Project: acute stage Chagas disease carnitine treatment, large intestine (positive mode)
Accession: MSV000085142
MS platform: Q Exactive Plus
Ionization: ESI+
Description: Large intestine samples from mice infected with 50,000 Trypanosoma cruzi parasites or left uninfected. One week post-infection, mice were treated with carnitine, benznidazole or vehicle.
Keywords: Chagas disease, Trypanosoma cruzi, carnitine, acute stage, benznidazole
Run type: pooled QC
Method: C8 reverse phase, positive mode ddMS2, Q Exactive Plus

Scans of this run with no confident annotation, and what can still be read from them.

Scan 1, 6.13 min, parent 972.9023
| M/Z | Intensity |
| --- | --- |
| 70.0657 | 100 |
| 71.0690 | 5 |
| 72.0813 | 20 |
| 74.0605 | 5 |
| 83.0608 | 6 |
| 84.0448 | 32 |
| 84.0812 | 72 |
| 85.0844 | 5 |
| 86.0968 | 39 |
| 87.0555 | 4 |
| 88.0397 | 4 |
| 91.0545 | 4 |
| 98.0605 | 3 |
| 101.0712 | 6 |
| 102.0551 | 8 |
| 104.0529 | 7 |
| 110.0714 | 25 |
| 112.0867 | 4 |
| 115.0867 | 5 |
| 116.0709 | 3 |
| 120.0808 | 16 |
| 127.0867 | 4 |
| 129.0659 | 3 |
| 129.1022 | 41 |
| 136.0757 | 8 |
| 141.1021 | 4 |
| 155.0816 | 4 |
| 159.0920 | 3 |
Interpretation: Small ions: 120.0808 C8H10N+, 115.0867 C5H11N2O+, 110.0714 C5H8N3+, 102.0551 C4H8NO2+, 101.0712 C4H9N2O+, 86.0968 C5H12N+, 84.0812 C5H10N+, 84.0448 C4H6NO+, 83.0608 C4H7N2+, 72.0813 C4H10N+, 70.0657 C4H8N+.

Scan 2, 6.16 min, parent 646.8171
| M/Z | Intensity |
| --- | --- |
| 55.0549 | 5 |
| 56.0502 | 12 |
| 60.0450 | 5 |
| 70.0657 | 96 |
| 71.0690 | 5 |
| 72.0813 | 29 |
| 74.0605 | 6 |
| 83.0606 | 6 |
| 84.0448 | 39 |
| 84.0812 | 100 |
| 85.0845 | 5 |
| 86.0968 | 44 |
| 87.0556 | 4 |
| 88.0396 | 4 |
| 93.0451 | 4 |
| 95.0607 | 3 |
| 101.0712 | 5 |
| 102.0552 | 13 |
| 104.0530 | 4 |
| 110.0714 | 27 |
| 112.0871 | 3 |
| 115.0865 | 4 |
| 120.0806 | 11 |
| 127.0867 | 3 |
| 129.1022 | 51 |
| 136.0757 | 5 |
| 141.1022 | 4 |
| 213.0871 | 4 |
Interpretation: Small ions: 120.0806 C8H10N+, 110.0714 C5H8N3+, 102.0552 C4H8NO2+, 101.0712 C4H9N2O+, 86.0968 C5H12N+, 84.0812 C5H10N+, 84.0448 C4H6NO+, 83.0606 C4H7N2+, 74.0605 C3H8NO+, 72.0813 C4H10N+, 70.0657 C4H8N+, 60.0450 C2H6NO+, 56.0502 C3H6N+, 55.0549 C4H7+.

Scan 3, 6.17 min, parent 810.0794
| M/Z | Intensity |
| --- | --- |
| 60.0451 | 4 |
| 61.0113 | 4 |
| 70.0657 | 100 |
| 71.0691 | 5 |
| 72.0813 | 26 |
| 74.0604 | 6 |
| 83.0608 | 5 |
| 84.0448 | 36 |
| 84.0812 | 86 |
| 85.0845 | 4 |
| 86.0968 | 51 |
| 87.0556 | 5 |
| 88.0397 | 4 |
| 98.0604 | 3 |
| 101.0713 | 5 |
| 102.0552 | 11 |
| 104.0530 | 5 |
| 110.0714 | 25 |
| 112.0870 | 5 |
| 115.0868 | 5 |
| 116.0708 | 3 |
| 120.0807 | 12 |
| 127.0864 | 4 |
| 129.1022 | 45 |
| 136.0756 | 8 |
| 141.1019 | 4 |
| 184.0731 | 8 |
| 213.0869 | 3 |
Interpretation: Small ions: 120.0807 C8H10N+, 110.0714 C5H8N3+, 102.0552 C4H8NO2+, 101.0713 C4H9N2O+, 86.0968 C5H12N+, 84.0812 C5H10N+, 84.0448 C4H6NO+, 74.0604 C3H8NO+, 72.0813 C4H10N+, 70.0657 C4H8N+.

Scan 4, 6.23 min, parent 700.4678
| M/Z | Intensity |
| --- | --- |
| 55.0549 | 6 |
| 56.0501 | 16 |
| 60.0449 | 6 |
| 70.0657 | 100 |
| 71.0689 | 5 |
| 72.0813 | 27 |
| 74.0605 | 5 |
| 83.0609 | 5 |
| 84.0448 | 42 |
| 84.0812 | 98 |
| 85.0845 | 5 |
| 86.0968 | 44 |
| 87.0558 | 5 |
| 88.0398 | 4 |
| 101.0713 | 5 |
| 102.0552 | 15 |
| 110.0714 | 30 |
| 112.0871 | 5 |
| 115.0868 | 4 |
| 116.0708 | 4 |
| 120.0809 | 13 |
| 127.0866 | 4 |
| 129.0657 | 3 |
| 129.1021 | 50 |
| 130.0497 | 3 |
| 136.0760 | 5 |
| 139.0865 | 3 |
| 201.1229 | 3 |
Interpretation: Small ions: 120.0809 C8H10N+, 110.0714 C5H8N3+, 102.0552 C4H8NO2+, 86.0968 C5H12N+, 84.0812 C5H10N+, 84.0448 C4H6NO+, 72.0813 C4H10N+, 70.0657 C4H8N+, 60.0449 C2H6NO+, 56.0501 C3H6N+, 55.0549 C4H7+.

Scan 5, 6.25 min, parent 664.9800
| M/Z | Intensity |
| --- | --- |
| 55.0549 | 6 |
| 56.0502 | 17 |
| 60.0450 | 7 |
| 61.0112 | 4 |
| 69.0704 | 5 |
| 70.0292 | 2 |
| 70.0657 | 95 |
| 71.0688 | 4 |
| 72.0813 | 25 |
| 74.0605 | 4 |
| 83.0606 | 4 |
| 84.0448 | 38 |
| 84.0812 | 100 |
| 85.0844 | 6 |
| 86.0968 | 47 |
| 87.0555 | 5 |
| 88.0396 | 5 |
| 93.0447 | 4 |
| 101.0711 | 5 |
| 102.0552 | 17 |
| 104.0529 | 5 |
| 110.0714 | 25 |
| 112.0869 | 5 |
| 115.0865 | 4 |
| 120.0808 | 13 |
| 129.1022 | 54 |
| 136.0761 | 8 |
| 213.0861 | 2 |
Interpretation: Small ions: 136.0761 C8H10NO+, 120.0808 C8H10N+, 112.0869 C5H10N3+, 110.0714 C5H8N3+, 102.0552 C4H8NO2+, 88.0396 C3H6NO2+, 87.0555 C3H7N2O+, 86.0968 C5H12N+, 84.0812 C5H10N+, 84.0448 C4H6NO+, 72.0813 C4H10N+, 70.0657 C4H8N+, 60.0450 C2H6NO+, 56.0502 C3H6N+, 55.0549 C4H7+.

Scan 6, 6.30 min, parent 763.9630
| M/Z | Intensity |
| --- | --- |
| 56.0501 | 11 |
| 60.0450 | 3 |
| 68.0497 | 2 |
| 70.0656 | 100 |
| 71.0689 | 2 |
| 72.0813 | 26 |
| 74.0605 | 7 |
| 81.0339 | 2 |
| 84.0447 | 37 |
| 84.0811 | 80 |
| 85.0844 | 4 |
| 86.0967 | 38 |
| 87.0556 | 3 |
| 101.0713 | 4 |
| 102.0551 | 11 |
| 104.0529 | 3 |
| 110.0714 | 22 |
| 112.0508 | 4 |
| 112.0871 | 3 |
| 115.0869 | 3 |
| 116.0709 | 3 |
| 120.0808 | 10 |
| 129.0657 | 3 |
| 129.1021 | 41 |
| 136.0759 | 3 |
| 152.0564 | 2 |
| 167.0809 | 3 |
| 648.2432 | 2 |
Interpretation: Small ions: 120.0808 C8H10N+, 110.0714 C5H8N3+, 102.0551 C4H8NO2+, 86.0967 C5H12N+, 84.0811 C5H10N+, 84.0447 C4H6NO+, 74.0605 C3H8NO+, 72.0813 C4H10N+, 70.0656 C4H8N+, 56.0501 C3H6N+.

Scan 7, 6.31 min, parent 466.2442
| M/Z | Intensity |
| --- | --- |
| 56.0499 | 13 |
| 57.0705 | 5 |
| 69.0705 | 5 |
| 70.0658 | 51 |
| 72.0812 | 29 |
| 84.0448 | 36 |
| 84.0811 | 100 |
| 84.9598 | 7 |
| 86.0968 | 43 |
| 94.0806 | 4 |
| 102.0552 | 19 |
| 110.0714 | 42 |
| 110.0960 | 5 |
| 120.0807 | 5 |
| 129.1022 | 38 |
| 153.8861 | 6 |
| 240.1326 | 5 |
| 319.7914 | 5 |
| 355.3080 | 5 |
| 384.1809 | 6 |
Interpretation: Small ions: 120.0807 C8H10N+, 110.0714 C5H8N3+, 102.0552 C4H8NO2+, 86.0968 C5H12N+, 84.0811 C5H10N+, 84.0448 C4H6NO+, 72.0812 C4H10N+, 70.0658 C4H8N+, 69.0705 C5H9+, 57.0705 C4H9+, 56.0499 C3H6N+. Formula candidates: C25H32N5O4+ (83% of fragment height).

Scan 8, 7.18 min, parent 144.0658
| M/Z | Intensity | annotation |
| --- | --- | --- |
| 53.0393 | 9 | C4H5+ (loss of C2H5NO3) |
| 55.0185 | 6 | C3H3O+ (loss of C3H7NO2) |
| 55.0549 | 5 | C4H7+ (loss of C2H3NO3) |
| 56.0500 | 4 |  |
| 57.0341 | 7 | C3H5O+ (loss of C3H5NO2) |
| 60.9872 | 6 |  |
| 62.9297 | 7 |  |
| 70.0657 | 12 |  |
| 71.0497 | 33 | C4H7O+ (loss of C2H3NO2) |
| 72.0811 | 4 |  |
| 81.0339 | 9 | C5H5O+ (loss of CH5NO2) |
| 84.0449 | 12 |  |
| 84.0810 | 4 |  |
| 84.9601 | 28 |  |
| 85.0286 | 6 | C4H5O2+ (loss of C2H5NO) |
| 98.0603 | 37 |  |
| 98.0967 | 17 |  |
| 99.0443 | 100 | C5H7O2+ (loss of CH3NO) |
| 100.0476 | 4 |  |
| 100.0759 | 5 |  |
| 103.9557 | 5 |  |
| 116.9719 | 4 |  |
| 118.0651 | 5 |  |
| 121.9661 | 22 |  |
| 122.0192 | 41 |  |
| 127.0388 | 23 | C6H7O3+ (loss of NH3) |
| 142.0861 | 4 |  |
| 144.0653 | 12 | C6H10NO3+ (precursor) |
Interpretation: Ion formula probably C6H10NO3+. This scan alone may not settle the call.

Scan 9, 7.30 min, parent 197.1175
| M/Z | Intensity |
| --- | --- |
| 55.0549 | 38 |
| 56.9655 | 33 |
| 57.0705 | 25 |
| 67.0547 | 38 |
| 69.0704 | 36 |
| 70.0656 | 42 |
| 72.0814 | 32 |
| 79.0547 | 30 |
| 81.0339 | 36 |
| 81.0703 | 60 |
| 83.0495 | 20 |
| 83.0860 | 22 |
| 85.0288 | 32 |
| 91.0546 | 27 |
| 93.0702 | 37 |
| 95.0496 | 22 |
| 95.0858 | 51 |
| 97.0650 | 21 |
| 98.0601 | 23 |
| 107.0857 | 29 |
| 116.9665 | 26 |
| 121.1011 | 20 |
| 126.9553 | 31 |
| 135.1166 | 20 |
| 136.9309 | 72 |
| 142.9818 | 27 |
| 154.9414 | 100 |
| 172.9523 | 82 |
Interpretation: Small ions: 135.1166 C10H15+, 121.1011 C9H13+, 107.0857 C8H11+, 95.0858 C7H11+, 95.0496 C6H7O+, 93.0702 C7H9+, 91.0546 C7H7+, 85.0288 C4H5O2+, 83.0860 C6H11+, 83.0495 C5H7O+, 81.0703 C6H9+, 81.0339 C5H5O+, 79.0547 C6H7+, 72.0814 C4H10N+, 69.0704 C5H9+, 67.0547 C5H7+, 57.0705 C4H9+, 55.0549 C4H7+.
